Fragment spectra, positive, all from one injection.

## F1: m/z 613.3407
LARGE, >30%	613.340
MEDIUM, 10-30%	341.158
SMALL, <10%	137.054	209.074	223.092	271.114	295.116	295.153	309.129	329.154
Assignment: Best ion formula, uncertain: C26H54NaO14+. This ion alone may not settle the call. Elutes at 238 s.

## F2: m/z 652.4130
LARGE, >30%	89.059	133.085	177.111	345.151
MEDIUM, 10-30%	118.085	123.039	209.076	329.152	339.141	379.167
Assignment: Best ion formula, uncertain: C28H62NO15+. Class: Organooxygen compounds. Elutes at 240 s.
Peak formulas, by exact mass: 89.059 = C4H9O2+ | 133.085 = C6H13O3+ | 177.111 = C8H17O4+ | 329.152 = C23H21O2+ | 339.141 = C17H23O7+ | 345.151 = C16H25O8+

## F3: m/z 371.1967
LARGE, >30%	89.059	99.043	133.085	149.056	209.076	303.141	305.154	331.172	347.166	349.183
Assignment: Best ion formula, uncertain: C21H27N2O4+. This ion alone may not settle the call. Elutes at 242 s.

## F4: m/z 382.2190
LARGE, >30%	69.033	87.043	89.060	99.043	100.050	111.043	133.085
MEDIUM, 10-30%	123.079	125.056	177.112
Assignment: By mass alone: 89.060 C4H9O2+, 87.043 C4H7O2+. Commonly read as 89.060 (polyethylene glycol unit), though other structures fit. No confident formula. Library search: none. Elutes at 246 s.

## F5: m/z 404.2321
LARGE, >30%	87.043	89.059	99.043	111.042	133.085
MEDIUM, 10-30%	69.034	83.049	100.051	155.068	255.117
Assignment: By mass alone: 89.059 C4H9O2+, 87.043 C4H7O2+, 83.049 C5H7O+, 69.034 C4H5O+. Commonly read as 89.059 (polyethylene glycol unit), though other structures fit. No confident formula. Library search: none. Elutes at 250 s.

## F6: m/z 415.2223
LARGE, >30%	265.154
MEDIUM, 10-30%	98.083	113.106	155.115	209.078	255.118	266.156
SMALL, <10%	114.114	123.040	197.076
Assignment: By mass alone: 113.106 C6H13N2+. No confident formula. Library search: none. Elutes at 252 s.

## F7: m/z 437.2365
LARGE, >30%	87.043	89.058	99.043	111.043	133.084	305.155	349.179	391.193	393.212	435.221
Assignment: Neutral losses: C2H6O to 391.193. By mass alone: 89.058 C4H9O2+, 87.043 C4H7O2+. Commonly read as 89.058 (polyethylene glycol unit), though other structures fit. No confident formula. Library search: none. Elutes at 253 s.

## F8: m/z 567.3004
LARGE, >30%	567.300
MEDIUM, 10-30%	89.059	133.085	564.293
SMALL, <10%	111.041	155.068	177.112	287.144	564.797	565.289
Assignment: By mass alone: 89.059 C4H9O2+. Commonly read as 89.059 (polyethylene glycol unit), though other structures fit. No confident formula. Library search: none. Elutes at 257 s.

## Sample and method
Study organism: Homo sapiens
MS platform: maXis
Preparation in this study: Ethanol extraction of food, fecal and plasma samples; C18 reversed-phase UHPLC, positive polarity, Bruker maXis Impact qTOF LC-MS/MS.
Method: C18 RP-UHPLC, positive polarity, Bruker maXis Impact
Extract: ethanol
Study: CIAO C18-LC-MS/MS Positive Polarity
